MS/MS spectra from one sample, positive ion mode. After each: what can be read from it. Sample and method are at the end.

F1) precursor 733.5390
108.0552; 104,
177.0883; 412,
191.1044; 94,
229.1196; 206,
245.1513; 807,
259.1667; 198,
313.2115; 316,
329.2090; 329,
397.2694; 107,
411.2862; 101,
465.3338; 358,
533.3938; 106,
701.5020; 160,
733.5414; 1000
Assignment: No confident formula. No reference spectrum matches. Eluted at 485 s.

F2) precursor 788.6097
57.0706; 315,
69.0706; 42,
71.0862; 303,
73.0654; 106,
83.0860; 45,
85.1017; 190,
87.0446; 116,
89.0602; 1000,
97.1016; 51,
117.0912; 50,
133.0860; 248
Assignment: By mass alone: 97.1016 C7H13+, 89.0602 C4H9O2+, 87.0446 C4H7O2+, 85.1017 C6H13+, 73.0654 C4H9O+, 71.0862 C5H11+. Often a marker: 89.0602 (polyethylene glycol unit); isomers are possible. No confident formula. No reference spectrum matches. Eluted at 486 s.

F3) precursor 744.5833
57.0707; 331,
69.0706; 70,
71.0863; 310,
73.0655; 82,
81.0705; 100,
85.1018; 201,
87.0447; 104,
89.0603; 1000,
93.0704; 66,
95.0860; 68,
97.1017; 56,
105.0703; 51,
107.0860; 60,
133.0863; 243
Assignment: By mass alone: 107.0860 C8H11+, 105.0703 C8H9+, 97.1017 C7H13+, 95.0860 C7H11+, 93.0704 C7H9+, 89.0603 C4H9O2+, 87.0447 C4H7O2+, 85.1018 C6H13+, 81.0705 C6H9+. Often a marker: 89.0603 (polyethylene glycol unit); isomers are possible. No confident formula. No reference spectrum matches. Eluted at 486 s.

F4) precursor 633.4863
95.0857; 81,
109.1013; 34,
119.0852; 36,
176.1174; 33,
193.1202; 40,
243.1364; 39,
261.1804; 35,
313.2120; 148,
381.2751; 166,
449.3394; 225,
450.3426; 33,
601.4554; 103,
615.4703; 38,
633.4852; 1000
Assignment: By mass alone: 119.0852 C9H11+, 109.1013 C8H13+, 95.0857 C7H11+. No confident formula. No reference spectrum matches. Eluted at 487 s.

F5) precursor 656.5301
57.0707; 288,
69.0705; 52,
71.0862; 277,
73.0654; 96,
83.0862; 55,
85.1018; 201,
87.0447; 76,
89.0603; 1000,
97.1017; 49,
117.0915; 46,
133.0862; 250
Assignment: By mass alone: 89.0603 C4H9O2+, 87.0447 C4H7O2+, 85.1018 C6H13+, 83.0862 C6H11+, 73.0654 C4H9O+. Often a marker: 89.0603 (polyethylene glycol unit); isomers are possible. No confident formula. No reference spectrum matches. Eluted at 488 s.

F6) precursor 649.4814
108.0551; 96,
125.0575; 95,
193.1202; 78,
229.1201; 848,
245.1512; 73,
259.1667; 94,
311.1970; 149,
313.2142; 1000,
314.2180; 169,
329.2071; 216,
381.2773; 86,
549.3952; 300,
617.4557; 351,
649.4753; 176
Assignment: No confident formula. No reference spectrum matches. Eluted at 488 s.

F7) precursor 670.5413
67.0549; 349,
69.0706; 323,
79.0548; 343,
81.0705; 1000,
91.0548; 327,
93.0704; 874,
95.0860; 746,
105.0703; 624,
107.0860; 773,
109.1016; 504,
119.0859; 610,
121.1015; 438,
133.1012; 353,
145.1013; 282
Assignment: By mass alone: 145.1013 C11H13+, 119.0859 C9H11+, 109.1016 C8H13+, 107.0860 C8H11+, 105.0703 C8H9+, 95.0860 C7H11+, 93.0704 C7H9+, 91.0548 C7H7+, 81.0705 C6H9+, 79.0548 C6H7+. Often a marker: 91.0548 (benzyl or tropylium); isomers are possible. No confident formula. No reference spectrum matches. Eluted at 488 s.

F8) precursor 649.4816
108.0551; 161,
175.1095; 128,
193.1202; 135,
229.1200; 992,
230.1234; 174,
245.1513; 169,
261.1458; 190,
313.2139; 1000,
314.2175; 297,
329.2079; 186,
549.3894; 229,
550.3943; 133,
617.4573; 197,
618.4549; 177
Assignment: No confident formula. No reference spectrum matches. Eluted at 489 s.

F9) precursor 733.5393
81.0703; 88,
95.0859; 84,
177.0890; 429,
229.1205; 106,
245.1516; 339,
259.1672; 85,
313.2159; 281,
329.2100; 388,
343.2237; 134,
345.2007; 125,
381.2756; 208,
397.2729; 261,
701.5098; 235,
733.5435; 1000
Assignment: By mass alone: 95.0859 C7H11+, 81.0703 C6H9+. No confident formula. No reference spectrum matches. Eluted at 489 s.

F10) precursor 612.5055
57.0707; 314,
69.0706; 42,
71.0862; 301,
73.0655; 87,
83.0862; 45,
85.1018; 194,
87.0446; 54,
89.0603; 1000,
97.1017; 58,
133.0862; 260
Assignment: By mass alone: 97.1017 C7H13+, 89.0603 C4H9O2+, 87.0446 C4H7O2+, 85.1018 C6H13+. Often a marker: 89.0603 (polyethylene glycol unit); isomers are possible. No confident formula. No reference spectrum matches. Eluted at 489 s.

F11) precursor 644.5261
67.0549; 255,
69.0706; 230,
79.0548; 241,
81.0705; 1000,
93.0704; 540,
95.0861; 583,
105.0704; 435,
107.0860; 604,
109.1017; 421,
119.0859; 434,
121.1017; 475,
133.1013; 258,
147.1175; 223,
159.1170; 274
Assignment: By mass alone: 159.1170 C12H15+, 119.0859 C9H11+, 109.1017 C8H13+, 107.0860 C8H11+, 105.0704 C8H9+, 95.0861 C7H11+, 93.0704 C7H9+, 81.0705 C6H9+, 79.0548 C6H7+. No confident formula. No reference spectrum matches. Eluted at 490 s.

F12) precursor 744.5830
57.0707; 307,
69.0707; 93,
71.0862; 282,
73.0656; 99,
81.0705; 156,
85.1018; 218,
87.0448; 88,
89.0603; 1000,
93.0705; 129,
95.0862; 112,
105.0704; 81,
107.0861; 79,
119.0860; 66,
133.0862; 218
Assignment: By mass alone: 119.0860 C9H11+, 107.0861 C8H11+, 105.0704 C8H9+, 95.0862 C7H11+, 93.0705 C7H9+, 89.0603 C4H9O2+, 85.1018 C6H13+, 81.0705 C6H9+. Often a marker: 89.0603 (polyethylene glycol unit); isomers are possible. No confident formula. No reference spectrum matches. Eluted at 490 s.

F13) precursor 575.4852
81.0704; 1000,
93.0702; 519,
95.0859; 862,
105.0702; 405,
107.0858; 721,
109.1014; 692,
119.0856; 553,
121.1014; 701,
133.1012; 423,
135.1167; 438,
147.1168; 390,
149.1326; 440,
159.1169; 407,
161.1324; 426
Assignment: By mass alone: 161.1324 C12H17+, 159.1169 C12H15+, 149.1326 C11H17+, 119.0856 C9H11+, 109.1014 C8H13+, 107.0858 C8H11+, 105.0702 C8H9+, 95.0859 C7H11+, 93.0702 C7H9+, 81.0704 C6H9+. No confident formula. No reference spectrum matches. Eluted at 490 s.

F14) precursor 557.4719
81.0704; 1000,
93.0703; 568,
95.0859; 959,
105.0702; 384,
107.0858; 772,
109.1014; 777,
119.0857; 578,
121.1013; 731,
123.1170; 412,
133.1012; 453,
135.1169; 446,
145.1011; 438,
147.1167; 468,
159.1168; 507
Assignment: By mass alone: 159.1168 C12H15+, 145.1011 C11H13+, 123.1170 C9H15+, 119.0857 C9H11+, 109.1014 C8H13+, 107.0858 C8H11+, 105.0702 C8H9+, 95.0859 C7H11+, 93.0703 C7H9+, 81.0704 C6H9+. No confident formula. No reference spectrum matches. Eluted at 490 s.

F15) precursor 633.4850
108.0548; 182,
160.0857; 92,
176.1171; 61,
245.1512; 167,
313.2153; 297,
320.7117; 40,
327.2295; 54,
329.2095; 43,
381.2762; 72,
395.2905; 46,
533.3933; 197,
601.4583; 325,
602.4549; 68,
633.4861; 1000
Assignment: No confident formula. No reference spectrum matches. Eluted at 491 s.

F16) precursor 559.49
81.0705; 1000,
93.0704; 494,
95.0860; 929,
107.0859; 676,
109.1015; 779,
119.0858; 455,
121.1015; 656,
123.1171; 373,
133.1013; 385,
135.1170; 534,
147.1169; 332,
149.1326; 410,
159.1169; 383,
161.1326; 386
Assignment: By mass alone: 161.1326 C12H17+, 159.1169 C12H15+, 149.1326 C11H17+, 123.1171 C9H15+, 119.0858 C9H11+, 109.1015 C8H13+, 107.0859 C8H11+, 95.0860 C7H11+, 93.0704 C7H9+, 81.0705 C6H9+. No confident formula. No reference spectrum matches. Eluted at 492 s.

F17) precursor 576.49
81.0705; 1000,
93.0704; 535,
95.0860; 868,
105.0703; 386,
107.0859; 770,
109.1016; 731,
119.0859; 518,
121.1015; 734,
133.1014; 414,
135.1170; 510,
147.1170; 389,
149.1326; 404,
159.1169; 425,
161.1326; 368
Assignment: By mass alone: 161.1326 C12H17+, 159.1169 C12H15+, 149.1326 C11H17+, 119.0859 C9H11+, 109.1016 C8H13+, 107.0859 C8H11+, 105.0703 C8H9+, 95.0860 C7H11+, 93.0704 C7H9+, 81.0705 C6H9+. No confident formula. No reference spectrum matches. Eluted at 492 s.

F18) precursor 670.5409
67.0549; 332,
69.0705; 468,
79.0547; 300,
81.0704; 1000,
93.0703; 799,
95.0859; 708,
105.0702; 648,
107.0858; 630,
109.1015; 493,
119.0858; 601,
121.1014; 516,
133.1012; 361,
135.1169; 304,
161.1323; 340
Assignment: By mass alone: 161.1323 C12H17+, 119.0858 C9H11+, 109.1015 C8H13+, 107.0858 C8H11+, 105.0702 C8H9+, 95.0859 C7H11+, 93.0703 C7H9+, 81.0704 C6H9+, 79.0547 C6H7+. No confident formula. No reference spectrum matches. Eluted at 492 s.

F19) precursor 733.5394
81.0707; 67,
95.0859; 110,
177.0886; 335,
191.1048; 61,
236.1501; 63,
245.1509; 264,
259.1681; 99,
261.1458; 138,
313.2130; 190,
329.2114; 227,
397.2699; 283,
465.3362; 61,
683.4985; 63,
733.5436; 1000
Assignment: By mass alone: 95.0859 C7H11+. No confident formula. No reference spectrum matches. Eluted at 493 s.

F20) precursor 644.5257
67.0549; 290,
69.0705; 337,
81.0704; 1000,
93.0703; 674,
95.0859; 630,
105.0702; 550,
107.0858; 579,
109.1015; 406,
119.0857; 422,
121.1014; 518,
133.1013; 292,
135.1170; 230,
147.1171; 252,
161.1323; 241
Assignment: By mass alone: 161.1323 C12H17+, 119.0857 C9H11+, 109.1015 C8H13+, 107.0858 C8H11+, 105.0702 C8H9+, 95.0859 C7H11+, 93.0703 C7H9+, 81.0704 C6H9+, 69.0705 C5H9+, 67.0549 C5H7+. No confident formula. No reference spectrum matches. Eluted at 493 s.

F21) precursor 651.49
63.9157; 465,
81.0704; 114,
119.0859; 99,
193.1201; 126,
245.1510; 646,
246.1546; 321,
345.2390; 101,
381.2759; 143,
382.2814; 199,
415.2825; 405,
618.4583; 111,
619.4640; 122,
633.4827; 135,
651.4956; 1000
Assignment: By mass alone: 119.0859 C9H11+, 81.0704 C6H9+. No confident formula. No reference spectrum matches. Eluted at 494 s.

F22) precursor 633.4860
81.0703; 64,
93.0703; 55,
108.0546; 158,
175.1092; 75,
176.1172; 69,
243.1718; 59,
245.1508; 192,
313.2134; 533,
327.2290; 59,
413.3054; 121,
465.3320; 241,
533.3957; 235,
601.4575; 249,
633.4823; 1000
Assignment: By mass alone: 93.0703 C7H9+, 81.0703 C6H9+. No confident formula. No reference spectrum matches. Eluted at 494 s.

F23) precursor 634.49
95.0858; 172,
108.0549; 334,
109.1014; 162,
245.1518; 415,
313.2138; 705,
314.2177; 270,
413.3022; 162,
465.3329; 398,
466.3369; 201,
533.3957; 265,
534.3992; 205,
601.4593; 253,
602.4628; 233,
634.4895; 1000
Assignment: By mass alone: 109.1014 C8H13+, 95.0858 C7H11+. No confident formula. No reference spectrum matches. Eluted at 494 s.

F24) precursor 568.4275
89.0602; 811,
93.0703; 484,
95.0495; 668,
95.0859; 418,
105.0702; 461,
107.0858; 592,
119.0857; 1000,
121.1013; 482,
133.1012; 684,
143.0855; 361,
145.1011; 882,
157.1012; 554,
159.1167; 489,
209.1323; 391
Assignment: By mass alone: 159.1167 C12H15+, 157.1012 C12H13+, 145.1011 C11H13+, 143.0855 C11H11+, 119.0857 C9H11+, 107.0858 C8H11+, 105.0702 C8H9+, 95.0859 C7H11+, 95.0495 C6H7O+, 93.0703 C7H9+, 89.0602 C4H9O2+. Often a marker: 89.0602 (polyethylene glycol unit); isomers are possible. No confident formula. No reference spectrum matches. Eluted at 495 s.

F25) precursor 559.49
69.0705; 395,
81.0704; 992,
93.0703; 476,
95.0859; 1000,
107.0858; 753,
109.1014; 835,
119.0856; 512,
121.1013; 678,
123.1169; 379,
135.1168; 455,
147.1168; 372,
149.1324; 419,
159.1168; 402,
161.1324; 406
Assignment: By mass alone: 161.1324 C12H17+, 159.1168 C12H15+, 149.1324 C11H17+, 123.1169 C9H15+, 119.0856 C9H11+, 109.1014 C8H13+, 107.0858 C8H11+, 95.0859 C7H11+, 93.0703 C7H9+, 81.0704 C6H9+, 69.0705 C5H9+. No confident formula. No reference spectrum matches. Eluted at 496 s.

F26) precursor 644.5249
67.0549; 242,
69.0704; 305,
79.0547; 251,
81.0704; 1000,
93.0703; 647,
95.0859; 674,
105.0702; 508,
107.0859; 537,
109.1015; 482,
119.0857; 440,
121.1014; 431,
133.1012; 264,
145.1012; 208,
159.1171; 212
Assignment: By mass alone: 159.1171 C12H15+, 145.1012 C11H13+, 119.0857 C9H11+, 109.1015 C8H13+, 107.0859 C8H11+, 105.0702 C8H9+, 95.0859 C7H11+, 93.0703 C7H9+, 81.0704 C6H9+, 79.0547 C6H7+, 69.0704 C5H9+, 67.0549 C5H7+. No confident formula. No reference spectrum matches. Eluted at 496 s.

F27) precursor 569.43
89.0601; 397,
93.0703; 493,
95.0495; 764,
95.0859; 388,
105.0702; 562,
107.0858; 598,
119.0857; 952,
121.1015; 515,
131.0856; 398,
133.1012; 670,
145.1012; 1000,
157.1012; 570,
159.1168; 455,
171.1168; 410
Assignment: By mass alone: 171.1168 C13H15+, 159.1168 C12H15+, 157.1012 C12H13+, 145.1012 C11H13+, 131.0856 C10H11+, 119.0857 C9H11+, 107.0858 C8H11+, 105.0702 C8H9+, 95.0859 C7H11+, 95.0495 C6H7O+, 93.0703 C7H9+, 89.0601 C4H9O2+. Often a marker: 89.0601 (polyethylene glycol unit); isomers are possible. No confident formula. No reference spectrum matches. Eluted at 496 s.

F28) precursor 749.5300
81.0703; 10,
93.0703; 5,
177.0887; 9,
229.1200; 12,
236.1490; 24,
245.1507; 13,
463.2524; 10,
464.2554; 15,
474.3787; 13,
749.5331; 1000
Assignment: By mass alone: 93.0703 C7H9+, 81.0703 C6H9+. No confident formula. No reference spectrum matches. Eluted at 497 s.

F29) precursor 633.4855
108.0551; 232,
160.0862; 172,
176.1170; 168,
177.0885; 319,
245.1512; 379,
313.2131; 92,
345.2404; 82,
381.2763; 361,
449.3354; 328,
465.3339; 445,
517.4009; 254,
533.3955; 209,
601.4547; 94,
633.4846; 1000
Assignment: No confident formula. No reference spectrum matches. Eluted at 498 s.

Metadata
Organism or sample type: Euphorbiaceae
Acquired on: Q-Exactive Plus
Preparation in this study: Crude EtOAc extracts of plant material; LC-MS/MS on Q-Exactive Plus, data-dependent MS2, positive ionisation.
Material: plant crude extract
Method: Q-Exactive Plus, ddMS2, positive mode
Extract: ethyl acetate
Setting: New Caledonia
Data set: New Caledonian Euphorbiaceae part2
